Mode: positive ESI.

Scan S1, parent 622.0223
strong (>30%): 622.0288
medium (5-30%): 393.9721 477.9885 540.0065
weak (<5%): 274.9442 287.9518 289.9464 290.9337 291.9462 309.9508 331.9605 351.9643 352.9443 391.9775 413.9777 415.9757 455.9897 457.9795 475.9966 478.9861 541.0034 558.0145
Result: Reads as inorganic or metal-containing ion. This scan alone may not settle the call. Confidence 0.69. It comes off at 1.7 min.

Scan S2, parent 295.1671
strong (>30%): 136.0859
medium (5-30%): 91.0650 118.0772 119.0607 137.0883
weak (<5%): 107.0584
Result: Likely H-Tyr-Leu-OH, CC(C)CC(NC(=O)C(N)Cc1ccc(O)cc1)C(=O)O or a close isomer (C15H22N2O4, [M+H]+). Class: Carboxylic acids and derivatives. This scan alone may not settle the call. Confidence 0.82. It comes off at 2.3 min.
Annotated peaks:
119.0607: C7H7N2+
Ranked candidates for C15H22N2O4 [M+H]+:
0.33 H-Tyr-Leu-OH, CC(C)CC(NC(=O)C(N)Cc1ccc(O)cc1)C(=O)O
0.08 H-Tyr-Ile-OH, CCC(C)C(NC(=O)C(N)Cc1ccc(O)cc1)C(=O)O
0.59 other

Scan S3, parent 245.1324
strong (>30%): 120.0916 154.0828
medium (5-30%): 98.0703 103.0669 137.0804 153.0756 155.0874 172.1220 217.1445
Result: Ion formula probably C19H17+. Possibly formed in the source. Some main peaks are unassigned, so the spectrum may be mixed. It comes off at 2.9 min.

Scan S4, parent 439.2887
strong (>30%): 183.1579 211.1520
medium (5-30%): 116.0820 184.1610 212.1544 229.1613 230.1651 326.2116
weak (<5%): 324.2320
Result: Ion formula probably C22H39N4O5+. This scan alone may not settle the call. Some main peaks are unassigned, so the spectrum may be mixed. It comes off at 3.3 min.

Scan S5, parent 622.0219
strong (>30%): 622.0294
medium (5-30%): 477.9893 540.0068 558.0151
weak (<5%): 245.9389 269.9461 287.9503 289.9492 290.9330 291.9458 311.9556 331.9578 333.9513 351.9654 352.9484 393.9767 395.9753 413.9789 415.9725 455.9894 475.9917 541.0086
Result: Reads as inorganic or metal-containing ion. This scan alone may not settle the call. Confidence 0.61. It comes off at 5.6 min.

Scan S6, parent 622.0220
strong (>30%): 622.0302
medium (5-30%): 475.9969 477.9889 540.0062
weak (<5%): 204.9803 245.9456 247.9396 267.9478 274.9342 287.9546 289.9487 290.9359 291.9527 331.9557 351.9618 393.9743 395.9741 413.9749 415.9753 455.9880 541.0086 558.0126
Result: Reads as inorganic or metal-containing ion. This scan alone may not settle the call. Confidence 0.74. It comes off at 6.3 min.

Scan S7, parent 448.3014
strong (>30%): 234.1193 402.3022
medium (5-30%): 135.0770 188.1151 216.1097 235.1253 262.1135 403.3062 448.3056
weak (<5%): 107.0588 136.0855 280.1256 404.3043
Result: Ion formula probably C26H42NO5+. Confidence 0.72. It comes off at 6.7 min.
Annotated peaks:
448.3056: C26H42NO5+ (precursor)
402.3022: C25H40NO3+ loss of CH2O2

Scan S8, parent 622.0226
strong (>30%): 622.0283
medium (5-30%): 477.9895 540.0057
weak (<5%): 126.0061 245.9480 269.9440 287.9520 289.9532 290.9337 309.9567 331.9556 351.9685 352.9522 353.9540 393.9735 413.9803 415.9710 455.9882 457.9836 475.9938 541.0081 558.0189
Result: Reads as inorganic or metal-containing ion. This scan alone may not settle the call. Confidence 0.71. It comes off at 6.8 min.

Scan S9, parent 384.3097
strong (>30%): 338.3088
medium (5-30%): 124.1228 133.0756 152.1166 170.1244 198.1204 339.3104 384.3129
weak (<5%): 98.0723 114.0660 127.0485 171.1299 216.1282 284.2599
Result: Ion formula probably C22H42NO4+. This scan alone may not settle the call. Confidence 0.80. It comes off at 7.1 min.
Annotated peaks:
384.3129: C22H42NO4+ (precursor)
338.3088: C21H40NO2+ loss of CH2O2

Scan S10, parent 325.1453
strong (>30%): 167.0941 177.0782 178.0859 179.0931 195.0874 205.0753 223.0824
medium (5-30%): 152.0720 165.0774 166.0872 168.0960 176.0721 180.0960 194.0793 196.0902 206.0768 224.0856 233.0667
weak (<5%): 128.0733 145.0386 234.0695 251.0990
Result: Ion formula probably C20H21O4+. This scan alone may not settle the call. Some main peaks are unassigned, so the spectrum may be mixed. It comes off at 7.1 min.

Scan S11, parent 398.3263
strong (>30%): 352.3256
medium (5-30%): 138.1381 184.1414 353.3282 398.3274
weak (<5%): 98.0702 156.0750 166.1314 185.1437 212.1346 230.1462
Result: Ion formula probably C23H44NO4+. Confidence 0.61. It comes off at 7.4 min.
Annotated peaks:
398.3274: C23H44NO4+ (precursor)
352.3256: C22H42NO2+ loss of CH2O2

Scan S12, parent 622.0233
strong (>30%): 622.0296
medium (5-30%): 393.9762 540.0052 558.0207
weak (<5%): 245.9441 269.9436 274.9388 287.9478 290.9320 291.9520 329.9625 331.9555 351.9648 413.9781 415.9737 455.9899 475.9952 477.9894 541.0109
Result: Reads as inorganic or metal-containing ion. This scan alone may not settle the call. Confidence 0.76. It comes off at 8.7 min.

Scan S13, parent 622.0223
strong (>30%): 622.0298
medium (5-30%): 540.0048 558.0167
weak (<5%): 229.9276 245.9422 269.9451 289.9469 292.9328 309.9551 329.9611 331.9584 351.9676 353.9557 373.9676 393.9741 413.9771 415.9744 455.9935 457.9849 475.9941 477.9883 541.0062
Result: Reads as inorganic or metal-containing ion. This scan alone may not settle the call. Confidence 0.68. It comes off at 10.3 min.

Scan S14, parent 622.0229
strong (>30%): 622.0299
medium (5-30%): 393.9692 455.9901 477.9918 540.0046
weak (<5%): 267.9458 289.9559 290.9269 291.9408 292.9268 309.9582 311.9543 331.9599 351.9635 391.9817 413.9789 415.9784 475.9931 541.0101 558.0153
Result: Reads as inorganic or metal-containing ion. This scan alone may not settle the call. Confidence 0.75. It comes off at 10.7 min.

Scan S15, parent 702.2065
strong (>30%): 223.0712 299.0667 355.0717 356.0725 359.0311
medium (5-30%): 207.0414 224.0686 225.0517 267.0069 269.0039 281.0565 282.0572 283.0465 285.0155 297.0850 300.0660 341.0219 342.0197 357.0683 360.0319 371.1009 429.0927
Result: Reads as siloxane background ion. Confidence 0.95. It comes off at 10.8 min.

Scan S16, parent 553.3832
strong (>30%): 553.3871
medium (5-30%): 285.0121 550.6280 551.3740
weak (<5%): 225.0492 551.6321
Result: Reads as siloxane background ion. This scan alone may not settle the call. Confidence 0.93. It comes off at 11.0 min.

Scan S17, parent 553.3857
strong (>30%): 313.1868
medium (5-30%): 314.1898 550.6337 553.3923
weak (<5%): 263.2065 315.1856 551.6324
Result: Ion formula probably C30H58NaO5S+. Confidence 0.71. It comes off at 11.4 min.
Annotated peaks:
553.3923: C30H58NaO5S+ (precursor)
313.1868: C17H29O3S+
263.2065: C14H31O2S+
Ranked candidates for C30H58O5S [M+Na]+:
0.37 Didodecyl 3,3'-sulphinylbispropionate, CCCCCCCCCCCCOC(=O)CC[S+]([O-])CCC(=O)OCCCCCCCCCCCC
0.63 other

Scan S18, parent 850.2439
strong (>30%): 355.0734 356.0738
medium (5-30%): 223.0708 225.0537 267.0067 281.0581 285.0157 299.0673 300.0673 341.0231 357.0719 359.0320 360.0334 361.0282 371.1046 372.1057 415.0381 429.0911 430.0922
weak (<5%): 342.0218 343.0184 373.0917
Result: Reads as siloxane background ion. Confidence 0.95. It comes off at 11.6 min.

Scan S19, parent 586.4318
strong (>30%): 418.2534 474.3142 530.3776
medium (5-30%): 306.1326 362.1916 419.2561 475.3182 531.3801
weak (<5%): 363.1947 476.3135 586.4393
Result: Likely formula C36H60NO3P ([M+H]+, ion C36H61NO3P+). Class: Benzene and substituted derivatives. Confidence 0.82. It comes off at 11.8 min.
Annotated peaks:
586.4393: C36H61NO3P+ (precursor)
530.3776: C32H53NO3P+ loss of C4H8
474.3142: C28H45NO3P+
418.2534: C24H37NO3P+
362.1916: C20H29NO3P+
Ranked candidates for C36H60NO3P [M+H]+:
0.11 CCCCN(CCCC)P(=O)(Oc1ccc(C(C)(C)C)cc1C(C)(C)C)Oc1ccc(C(C)(C)C)cc1C(C)(C)C (in silico)
0.03 CC(C)(C)c1cc(C(C)(C)C)c(OP(N)(=O)Oc2c(C(C)(C)C)cc(C(C)(C)C)cc2C(C)(C)C)c(C(C)(C)C)c1 (in silico)
0.86 other

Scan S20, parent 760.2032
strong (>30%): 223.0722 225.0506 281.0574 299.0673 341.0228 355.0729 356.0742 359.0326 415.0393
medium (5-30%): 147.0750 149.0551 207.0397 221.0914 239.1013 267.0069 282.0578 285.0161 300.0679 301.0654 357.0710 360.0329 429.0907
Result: Reads as siloxane background ion. This scan alone may not settle the call. Confidence 0.93. It comes off at 11.8 min.

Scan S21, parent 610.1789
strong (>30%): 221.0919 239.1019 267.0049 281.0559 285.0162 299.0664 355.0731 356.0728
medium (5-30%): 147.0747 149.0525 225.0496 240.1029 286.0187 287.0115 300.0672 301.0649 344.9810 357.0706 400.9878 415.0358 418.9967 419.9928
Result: Reads as siloxane background ion. This scan alone may not settle the call. Confidence 0.79. It comes off at 12.1 min.

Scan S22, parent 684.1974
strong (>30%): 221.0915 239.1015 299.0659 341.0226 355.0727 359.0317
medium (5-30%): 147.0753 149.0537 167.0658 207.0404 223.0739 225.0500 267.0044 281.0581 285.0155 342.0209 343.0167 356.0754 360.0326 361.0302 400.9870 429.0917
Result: Reads as siloxane background ion. This scan alone may not settle the call. Confidence 0.84. It comes off at 12.6 min.

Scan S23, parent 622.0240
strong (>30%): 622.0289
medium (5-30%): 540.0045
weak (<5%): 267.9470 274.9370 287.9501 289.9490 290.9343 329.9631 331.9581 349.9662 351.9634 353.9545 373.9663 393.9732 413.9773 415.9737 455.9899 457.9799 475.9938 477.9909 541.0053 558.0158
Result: Reads as inorganic or metal-containing ion. This scan alone may not settle the call. Confidence 0.69. It comes off at 13.5 min.

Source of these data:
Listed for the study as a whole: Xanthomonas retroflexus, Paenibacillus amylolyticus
Acquired on: microTOF LC
Medium: 50% tryptic soy agar
Time: 48 h
Extract: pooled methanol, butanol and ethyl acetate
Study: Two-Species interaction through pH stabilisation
Tags: Metabolomics, Bacteria
